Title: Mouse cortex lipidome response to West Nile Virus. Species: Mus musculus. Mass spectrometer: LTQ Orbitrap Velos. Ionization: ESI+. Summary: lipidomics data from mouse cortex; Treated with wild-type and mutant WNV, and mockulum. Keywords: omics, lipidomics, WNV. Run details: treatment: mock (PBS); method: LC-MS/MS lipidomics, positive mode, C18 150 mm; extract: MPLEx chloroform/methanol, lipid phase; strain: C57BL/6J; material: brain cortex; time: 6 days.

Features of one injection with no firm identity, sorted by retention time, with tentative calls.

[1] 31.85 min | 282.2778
95.0854:11[C7H11+] 97.0646:4[C6H9O+] 97.1010:16[C7H13+] 100.0755:7[C5H10NO+] 107.0853:4[C8H11+] 109.1009:9[C8H13+] 111.0802:6[C7H11O+] 111.1166:11[C8H15+] 114.0911:14[C6H12NO+] 121.1008:10[C9H13+] 123.1165:6[C9H15+] 125.0958:5[C8H13O+] 128.1066:10[C7H14NO+] 135.1165:14[C10H15+] 137.1320:4[C10H17+] 139.1113:5[C9H15O+] 142.1222:7[C8H16NO+] 149.1321:12[C11H17+] 153.1270:4[C10H17O+] 156.1379:5[C9H18NO+] 163.1477:8 170.1535:4[C10H20NO+] 177.1633:6 184.1689:4[C11H22NO+ (loss of C7H14)] 191.1789:4 247.2413:37[C18H31+ (loss of H2O + NH3)] 265.2519:34[C18H33O+ (loss of NH3)] 282.2784:100[C18H36NO+ precursor]
ID: A weak lead: FA 18:1 amide, C18H35NO, [M+H]+. Confidence 0.50.

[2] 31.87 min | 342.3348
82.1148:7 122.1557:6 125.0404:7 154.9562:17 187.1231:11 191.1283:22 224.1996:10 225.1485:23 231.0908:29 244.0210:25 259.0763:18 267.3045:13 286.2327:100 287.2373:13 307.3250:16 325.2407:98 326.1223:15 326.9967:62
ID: Composition C21H44NO2+; not identified further. A better scan would help confirm this.

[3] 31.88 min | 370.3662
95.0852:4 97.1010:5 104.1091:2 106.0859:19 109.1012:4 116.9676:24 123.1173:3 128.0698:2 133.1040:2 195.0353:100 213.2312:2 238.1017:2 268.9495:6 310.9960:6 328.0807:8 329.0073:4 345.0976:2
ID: Best ion formula, uncertain: C23H48NO2+. A better scan would help confirm this. Some main peaks are unassigned, so the spectrum may be mixed.

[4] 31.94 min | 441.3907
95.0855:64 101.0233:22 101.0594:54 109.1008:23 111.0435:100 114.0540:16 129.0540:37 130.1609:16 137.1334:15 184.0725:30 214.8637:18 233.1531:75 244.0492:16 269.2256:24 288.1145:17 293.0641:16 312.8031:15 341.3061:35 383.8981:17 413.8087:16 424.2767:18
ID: Best ion formula, uncertain: C27H53O4+. A better scan would help confirm this.

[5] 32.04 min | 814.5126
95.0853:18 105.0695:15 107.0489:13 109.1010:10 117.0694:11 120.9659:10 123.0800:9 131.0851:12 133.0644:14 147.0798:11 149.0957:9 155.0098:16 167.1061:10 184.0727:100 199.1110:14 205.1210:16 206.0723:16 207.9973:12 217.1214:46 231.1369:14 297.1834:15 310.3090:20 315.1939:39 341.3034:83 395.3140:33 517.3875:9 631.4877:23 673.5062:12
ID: By mass alone: 149.0957 C10H13O+, 131.0851 C10H11+, 123.0800 C8H11O+, 117.0694 C9H9+, 109.1010 C8H13+, 107.0489 C7H7O+, 105.0695 C8H9+, 95.0853 C7H11+.

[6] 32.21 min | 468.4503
142.1586:18[C9H20N+] 172.1690:13[C10H22NO+] 184.1691:2 227.1748:2 313.3205:100[C19H41N2O+] 339.2995:8[C20H39N2O2+]
ID: Best ion formula, uncertain: C28H58N3O2+. Class: Carboxylic acids and derivatives. Confidence 0.62.

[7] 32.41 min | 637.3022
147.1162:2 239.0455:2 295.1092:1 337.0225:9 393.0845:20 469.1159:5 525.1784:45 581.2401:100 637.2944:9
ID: Losses from the precursor: C4H8 to 581.2401. Tentative formulas, best first: C28H46N4NaO11+ (score 0.09, explains 100%).

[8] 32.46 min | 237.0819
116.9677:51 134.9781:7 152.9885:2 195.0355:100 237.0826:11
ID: Probably not a sample metabolite as such: calcium adduct ion, CaC8H21O3S+. Confidence 0.93.

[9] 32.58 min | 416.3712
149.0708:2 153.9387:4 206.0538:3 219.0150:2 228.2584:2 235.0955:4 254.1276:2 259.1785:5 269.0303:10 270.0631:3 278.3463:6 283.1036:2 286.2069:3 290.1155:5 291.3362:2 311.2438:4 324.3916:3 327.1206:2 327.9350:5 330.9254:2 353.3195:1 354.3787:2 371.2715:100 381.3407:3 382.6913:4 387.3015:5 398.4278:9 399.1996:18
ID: Best ion formula, uncertain: C24H50NO4+.

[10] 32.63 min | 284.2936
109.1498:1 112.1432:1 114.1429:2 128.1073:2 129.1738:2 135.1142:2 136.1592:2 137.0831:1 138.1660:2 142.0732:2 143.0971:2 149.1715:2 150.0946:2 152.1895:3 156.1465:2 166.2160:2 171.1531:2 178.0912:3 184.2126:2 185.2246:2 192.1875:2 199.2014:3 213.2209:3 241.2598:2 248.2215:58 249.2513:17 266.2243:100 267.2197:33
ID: Best ion formula, uncertain: C18H38NO+. A better scan would help confirm this. Some main peaks are unassigned, so the spectrum may be mixed.

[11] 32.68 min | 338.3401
95.0853:14[C7H11+] 97.0646:5[C6H9O+] 97.1010:19[C7H13+] 100.0755:8[C5H10NO+] 107.0852:5[C8H11+] 109.1009:12[C8H13+] 111.0802:7[C7H11O+] 111.1166:12[C8H15+] 114.0911:13[C6H12NO+] 121.1009:12[C9H13+] 123.1165:6[C9H15+] 125.0957:6[C8H13O+] 128.1066:12[C7H14NO+] 135.1164:17[C10H15+] 139.1113:6[C9H15O+] 142.1221:8[C8H16NO+] 149.1321:14[C11H17+] 153.1268:5[C10H17O+] 156.1378:6[C9H18NO+] 163.1476:10[C12H19+] 170.1534:5[C10H20NO+] 177.1632:7[C13H21+] 184.1689:5[C11H22NO+] 191.1788:5 247.2412:37 265.2518:35[C18H33O+ (loss of C4H11N)] 282.2784:100[C18H36NO+ (loss of C4H8)] 338.3405:25[C22H44NO+ precursor]
ID: C22H44NO+; most likely C22H43NO as [M+H]+. No structure assigned. Confidence 0.95.
Structure candidates for C22H43NO [M+H]+, most likely first: 12% N-tert-butyloctadec-9-enamide, CCCCCCCCC=CCCCCCCCC(=O)NC(C)(C)C; 88% something else

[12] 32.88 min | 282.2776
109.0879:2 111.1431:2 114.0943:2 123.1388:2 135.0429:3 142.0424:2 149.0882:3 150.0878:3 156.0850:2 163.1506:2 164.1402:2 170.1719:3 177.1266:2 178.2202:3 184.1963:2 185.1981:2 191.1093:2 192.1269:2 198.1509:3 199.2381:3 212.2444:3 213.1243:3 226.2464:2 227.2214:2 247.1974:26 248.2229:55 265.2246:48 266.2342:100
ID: Best ion formula, uncertain: C18H36NO+. Some main peaks are unassigned, so the spectrum may be mixed.

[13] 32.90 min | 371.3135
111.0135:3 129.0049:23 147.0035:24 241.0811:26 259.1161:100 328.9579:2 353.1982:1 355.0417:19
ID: Composition C22H43O4+; not identified further. A better scan would help confirm this. Some main peaks are unassigned, so the spectrum may be mixed.

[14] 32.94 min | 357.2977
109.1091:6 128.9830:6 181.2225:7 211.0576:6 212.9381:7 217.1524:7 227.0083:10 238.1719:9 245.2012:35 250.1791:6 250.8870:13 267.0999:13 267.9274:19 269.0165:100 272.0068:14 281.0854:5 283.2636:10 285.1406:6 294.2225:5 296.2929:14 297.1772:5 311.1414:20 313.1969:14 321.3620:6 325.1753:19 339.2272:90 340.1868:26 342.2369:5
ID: Best ion formula, uncertain: C21H41O4+. A better scan would help confirm this. Some main peaks are unassigned, so the spectrum may be mixed.

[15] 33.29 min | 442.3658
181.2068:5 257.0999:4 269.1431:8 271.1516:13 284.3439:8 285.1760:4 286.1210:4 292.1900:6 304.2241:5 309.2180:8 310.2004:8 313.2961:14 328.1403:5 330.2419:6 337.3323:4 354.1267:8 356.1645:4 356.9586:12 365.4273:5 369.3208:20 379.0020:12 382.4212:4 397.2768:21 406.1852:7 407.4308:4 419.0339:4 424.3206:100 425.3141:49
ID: Best ion formula, uncertain: C29H48NO2+. A better scan would help confirm this. Some main peaks are unassigned, so the spectrum may be mixed.

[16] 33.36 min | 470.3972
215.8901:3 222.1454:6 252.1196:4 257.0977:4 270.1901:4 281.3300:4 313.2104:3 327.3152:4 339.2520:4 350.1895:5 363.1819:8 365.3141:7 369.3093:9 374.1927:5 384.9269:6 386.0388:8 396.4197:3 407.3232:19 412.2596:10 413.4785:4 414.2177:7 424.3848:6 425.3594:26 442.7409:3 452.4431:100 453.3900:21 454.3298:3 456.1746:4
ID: Best ion formula, uncertain: C31H52NO2+. A better scan would help confirm this. Some main peaks are unassigned, so the spectrum may be mixed.

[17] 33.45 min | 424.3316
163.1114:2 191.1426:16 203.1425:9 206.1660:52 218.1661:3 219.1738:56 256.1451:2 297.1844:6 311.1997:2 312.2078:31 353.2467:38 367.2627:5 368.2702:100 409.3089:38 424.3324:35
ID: Losses from the precursor: C4H8 to 368.2702. Tentative formulas, best first: C25H47NO2P+ (score 0.18, explains 100%).

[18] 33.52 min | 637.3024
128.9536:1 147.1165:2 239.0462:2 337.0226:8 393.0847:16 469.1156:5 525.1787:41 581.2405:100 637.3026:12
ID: Losses from the precursor: C4H8 to 581.2405. Tentative formulas, best first: C29H49O15+ (score 0.71, explains 92%). If right, neutral C29H48O15, [M+H]+. If C29H49O15+: main product ions: 581.2405 C25H41O15+, 525.1787 C21H33O15+, 469.1156 C17H25O15+, 393.0847 C11H21O15+, 337.0226 C7H13O15+.

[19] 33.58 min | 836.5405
184.0838:1 268.9760:2 271.2288:1 311.2408:1 341.3321:2 400.2511:8 435.6583:1 436.4487:1 552.5537:1 588.3164:1 618.3622:28 619.3193:3 651.5510:100[C40H75O6+] 652.3184:3 695.5028:2 738.6467:5 748.7759:1 749.5665:6 777.6617:3 793.5432:6 818.7151:7
ID: Composition C46H79NO10P+; not identified further. Class: Glycerophospholipids. A better scan would help confirm this. Confidence 0.95.
